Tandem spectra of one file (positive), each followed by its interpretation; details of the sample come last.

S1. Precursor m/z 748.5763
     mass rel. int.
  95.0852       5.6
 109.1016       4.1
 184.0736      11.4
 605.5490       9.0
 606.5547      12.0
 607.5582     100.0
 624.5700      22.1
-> Neutral losses: C2H8NO4P to 607.5582. By mass alone: 95.0852 C7H11+. No formula scored well. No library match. RT 1361 s.

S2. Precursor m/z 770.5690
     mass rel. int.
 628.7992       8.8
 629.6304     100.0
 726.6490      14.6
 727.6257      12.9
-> Composition C43H81NO8P+; not identified further. This scan alone may not settle the call. Some main peaks are unassigned, so the spectrum may be mixed. RT 1363 s.

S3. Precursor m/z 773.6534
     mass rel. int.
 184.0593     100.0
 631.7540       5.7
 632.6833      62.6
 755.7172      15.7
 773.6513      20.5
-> Composition C44H90N2O6P+; not identified further. This scan alone may not settle the call. RT 1398 s.

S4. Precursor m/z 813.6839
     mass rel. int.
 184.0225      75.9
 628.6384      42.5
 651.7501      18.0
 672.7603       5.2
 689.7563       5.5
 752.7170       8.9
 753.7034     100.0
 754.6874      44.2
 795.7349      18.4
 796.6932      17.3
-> Tentative composition C47H94N2O6P+. This scan alone may not settle the call. RT 1450 s.
Assigned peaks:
  628.6384 = C43H82NO+
  754.6874 = C46H93NO4P+ loss of CHNO2

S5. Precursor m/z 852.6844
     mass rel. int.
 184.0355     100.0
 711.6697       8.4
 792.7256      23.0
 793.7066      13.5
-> Tentative composition C50H95NO7P+. This scan alone may not settle the call. RT 1454 s.

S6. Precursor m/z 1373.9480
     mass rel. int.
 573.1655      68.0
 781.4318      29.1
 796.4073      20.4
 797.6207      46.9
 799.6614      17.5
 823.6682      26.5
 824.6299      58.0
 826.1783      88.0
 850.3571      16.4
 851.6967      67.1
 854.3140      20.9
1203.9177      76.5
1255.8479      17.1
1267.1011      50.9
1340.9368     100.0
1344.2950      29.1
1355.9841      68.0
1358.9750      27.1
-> Tentative composition C75H139O17P2+. Another ion of the same compound would help confirm this. RT 1485 s.

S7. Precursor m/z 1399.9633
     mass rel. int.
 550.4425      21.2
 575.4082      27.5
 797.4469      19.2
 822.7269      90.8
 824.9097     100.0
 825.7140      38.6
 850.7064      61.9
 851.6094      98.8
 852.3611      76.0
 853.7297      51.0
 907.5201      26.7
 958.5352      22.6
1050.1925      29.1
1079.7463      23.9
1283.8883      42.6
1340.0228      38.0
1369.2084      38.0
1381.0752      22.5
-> Tentative composition C75H142NaO17P2+. RT 1490 s.

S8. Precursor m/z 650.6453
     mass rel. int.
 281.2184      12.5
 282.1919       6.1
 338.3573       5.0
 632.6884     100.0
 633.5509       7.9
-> Likely inorganic or metal-containing ion. RT 1541 s.

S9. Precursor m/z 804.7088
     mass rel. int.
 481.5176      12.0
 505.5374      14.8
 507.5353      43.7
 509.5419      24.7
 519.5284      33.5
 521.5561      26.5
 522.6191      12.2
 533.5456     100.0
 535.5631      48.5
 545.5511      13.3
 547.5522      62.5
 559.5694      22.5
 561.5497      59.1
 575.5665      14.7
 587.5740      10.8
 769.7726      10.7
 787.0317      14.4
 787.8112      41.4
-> Tentative composition C50H94NO6+. This scan alone may not settle the call. RT 1609 s.

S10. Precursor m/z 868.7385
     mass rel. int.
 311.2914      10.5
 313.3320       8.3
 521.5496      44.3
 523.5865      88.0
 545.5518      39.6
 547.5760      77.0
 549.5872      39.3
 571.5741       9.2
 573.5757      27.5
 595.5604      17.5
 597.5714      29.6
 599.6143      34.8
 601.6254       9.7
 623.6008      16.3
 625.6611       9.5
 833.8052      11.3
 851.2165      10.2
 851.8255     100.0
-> Tentative composition C55H98NO6+. RT 1624 s.

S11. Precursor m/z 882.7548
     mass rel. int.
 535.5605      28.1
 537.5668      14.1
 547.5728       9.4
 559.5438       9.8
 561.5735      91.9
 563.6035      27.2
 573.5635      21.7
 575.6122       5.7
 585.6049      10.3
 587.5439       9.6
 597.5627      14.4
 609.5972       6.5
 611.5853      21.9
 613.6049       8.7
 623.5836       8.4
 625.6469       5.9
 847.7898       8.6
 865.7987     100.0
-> Tentative composition C56H100NO6+. RT 1633 s.

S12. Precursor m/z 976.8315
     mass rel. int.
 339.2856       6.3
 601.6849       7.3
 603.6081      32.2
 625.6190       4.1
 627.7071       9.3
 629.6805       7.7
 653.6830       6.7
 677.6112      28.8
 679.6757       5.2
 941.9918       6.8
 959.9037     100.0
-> Tentative composition C63H110NO6+. Some main peaks are unassigned, so the spectrum may be mixed. RT 1674 s.

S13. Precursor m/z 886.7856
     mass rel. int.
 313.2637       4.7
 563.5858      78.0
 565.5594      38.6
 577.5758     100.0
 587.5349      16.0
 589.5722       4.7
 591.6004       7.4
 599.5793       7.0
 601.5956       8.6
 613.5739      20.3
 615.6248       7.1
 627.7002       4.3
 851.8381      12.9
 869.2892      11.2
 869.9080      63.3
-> Tentative composition C56H104NO6+. RT 1684 s.

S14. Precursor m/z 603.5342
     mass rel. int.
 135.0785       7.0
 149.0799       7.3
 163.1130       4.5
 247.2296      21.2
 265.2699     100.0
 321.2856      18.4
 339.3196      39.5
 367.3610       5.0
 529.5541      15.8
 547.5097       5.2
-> Composition C39H71O4+; not identified further. This scan alone may not settle the call. Some main peaks are unassigned, so the spectrum may be mixed. RT 1710 s.

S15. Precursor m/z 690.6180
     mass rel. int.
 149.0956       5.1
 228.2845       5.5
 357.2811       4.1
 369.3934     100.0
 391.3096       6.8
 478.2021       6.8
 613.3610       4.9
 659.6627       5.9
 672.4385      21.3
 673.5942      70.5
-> Tentative composition C47H80NO2+. RT 1716 s.

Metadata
Source: Homo sapiens
Instrument: LTQ Orbitrap Velos
Study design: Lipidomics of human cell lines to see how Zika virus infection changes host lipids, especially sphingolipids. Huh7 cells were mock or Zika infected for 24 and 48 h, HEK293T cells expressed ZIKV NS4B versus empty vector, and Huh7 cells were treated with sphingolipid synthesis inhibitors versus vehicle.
Material: cultured cells (lipid extract)
Method: positive ion mode lipidomics, LC-MS/MS
Time: 72 h
Dose: 5 uM
Strain: Huh7 cell line
Project: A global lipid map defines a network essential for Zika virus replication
Keywords: lipidomics, Zika virus
Accession: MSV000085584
